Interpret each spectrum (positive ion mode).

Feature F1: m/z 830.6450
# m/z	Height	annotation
830.6469	1.00	C48H89NNaO8+ precursor
772.6192	0.45
184.0743	0.11	C10H11NNaO+
770.6179	0.08
771.4752	0.03
647.5076	0.02
185.0795	0.02
771.5035	0.02
361.2682	0.01
774.5256	0.01
770.5820	0.01
Annotation: Likely the lipid HexCer 42:3;O2 (C48H89NO8, [M+Na]+). Another ion of the same compound would help confirm this. Elutes at 452 s.

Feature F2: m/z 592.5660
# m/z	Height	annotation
574.5545	1.00	C38H72NO2+
262.2539	0.39	C18H32N+
592.5624	0.32	C38H74NO3+ precursor
264.2713	0.15
280.2681	0.15
236.2381	0.06	C16H30N+
556.5602	0.06
250.2512	0.06
236.2264	0.02
Annotation: Tentatively the lipid Cer 38:2;O2 (C38H73NO3, [M+H]+). Elutes at 453 s.

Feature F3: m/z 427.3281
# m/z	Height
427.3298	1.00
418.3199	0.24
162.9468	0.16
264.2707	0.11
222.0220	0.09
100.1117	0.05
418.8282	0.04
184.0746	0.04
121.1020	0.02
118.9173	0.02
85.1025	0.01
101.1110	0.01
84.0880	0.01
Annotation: Small ions: 121.1020 C9H13+, 100.1117 C6H14N+. Elutes at 491 s.

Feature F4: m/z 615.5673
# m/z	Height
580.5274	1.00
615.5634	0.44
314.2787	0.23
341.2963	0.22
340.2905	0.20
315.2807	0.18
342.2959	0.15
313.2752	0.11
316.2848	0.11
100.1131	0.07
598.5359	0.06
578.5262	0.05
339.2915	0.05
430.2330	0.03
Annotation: Small ions: 100.1131 C6H14N+. Formula candidates: C36H75N2O5+ (42% of fragment height). Elutes at 474 s.

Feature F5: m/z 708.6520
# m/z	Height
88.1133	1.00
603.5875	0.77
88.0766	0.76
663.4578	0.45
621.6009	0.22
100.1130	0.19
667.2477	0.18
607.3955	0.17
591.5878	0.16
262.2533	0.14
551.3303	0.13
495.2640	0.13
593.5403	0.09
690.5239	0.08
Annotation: Small ions: 100.1130 C6H14N+, 88.1133 C5H14N+, 88.0766 C4H10NO+. Elutes at 483 s.

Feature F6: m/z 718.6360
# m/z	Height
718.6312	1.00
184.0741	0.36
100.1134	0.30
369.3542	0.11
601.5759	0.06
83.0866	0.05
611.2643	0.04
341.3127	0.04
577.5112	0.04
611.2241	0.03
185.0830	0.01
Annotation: Small ions: 100.1134 C6H14N+, 83.0866 C6H11+. Formula candidates: C45H84NO5+ (80% of fragment height). Elutes at 466 s.

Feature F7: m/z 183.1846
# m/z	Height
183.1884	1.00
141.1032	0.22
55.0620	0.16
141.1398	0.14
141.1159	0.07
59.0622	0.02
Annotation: Unassigned. Elutes at 479 s.

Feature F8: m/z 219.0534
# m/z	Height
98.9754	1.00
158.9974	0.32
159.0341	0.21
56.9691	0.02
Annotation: Reads as metal adduct ion. Elutes at 505 s.

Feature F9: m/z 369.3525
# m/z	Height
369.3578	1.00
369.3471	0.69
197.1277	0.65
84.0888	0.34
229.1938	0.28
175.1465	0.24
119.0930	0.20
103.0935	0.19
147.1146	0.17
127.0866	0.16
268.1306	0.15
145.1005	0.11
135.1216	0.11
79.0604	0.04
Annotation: Tentative composition C27H45+. A better scan would help confirm this. Elutes at 476 s.

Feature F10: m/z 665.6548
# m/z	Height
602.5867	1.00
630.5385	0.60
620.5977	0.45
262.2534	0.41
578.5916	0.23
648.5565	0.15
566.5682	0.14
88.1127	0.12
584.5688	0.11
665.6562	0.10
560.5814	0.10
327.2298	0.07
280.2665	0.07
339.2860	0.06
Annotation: Reads as inorganic or metal-containing ion. Elutes at 482 s.

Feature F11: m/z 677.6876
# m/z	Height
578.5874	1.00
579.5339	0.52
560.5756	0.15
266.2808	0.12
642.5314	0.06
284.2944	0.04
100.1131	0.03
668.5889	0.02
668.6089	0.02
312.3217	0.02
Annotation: Reads as inorganic or metal-containing ion. Elutes at 485 s.

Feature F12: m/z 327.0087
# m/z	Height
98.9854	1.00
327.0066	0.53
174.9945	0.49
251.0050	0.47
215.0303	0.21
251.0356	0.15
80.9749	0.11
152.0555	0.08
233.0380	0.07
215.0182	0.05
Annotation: Tentative composition C9H19Cl3O4P+. Elutes at 514 s.

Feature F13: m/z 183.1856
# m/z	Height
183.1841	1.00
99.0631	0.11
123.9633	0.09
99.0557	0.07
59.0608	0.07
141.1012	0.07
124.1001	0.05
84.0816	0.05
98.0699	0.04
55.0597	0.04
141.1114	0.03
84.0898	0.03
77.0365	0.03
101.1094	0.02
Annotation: Small ions: 84.0816 C5H10N+, 59.0608 C2H7N2+. Often a marker: 84.0816 (lysine or pipecolate immonium); isomers are possible. Elutes at 522 s.

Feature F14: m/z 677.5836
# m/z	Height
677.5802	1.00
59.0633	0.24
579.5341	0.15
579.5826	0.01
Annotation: Ion formula C41H77N2O5+; adduct and structure open. Another ion of the same compound would help confirm this. Elutes at 456 s.

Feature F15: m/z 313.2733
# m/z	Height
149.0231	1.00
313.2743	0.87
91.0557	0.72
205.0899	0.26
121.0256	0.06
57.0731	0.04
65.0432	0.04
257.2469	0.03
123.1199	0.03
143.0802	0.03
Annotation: Ion formula C19H37O3+; adduct and structure open. A better scan would help confirm this. Elutes at 476 s.

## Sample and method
Species: Homo sapiens
Material: plasma
Clinical group: scleroderma, high risk, normal pulmonary pressures
Treatment: rest
Method: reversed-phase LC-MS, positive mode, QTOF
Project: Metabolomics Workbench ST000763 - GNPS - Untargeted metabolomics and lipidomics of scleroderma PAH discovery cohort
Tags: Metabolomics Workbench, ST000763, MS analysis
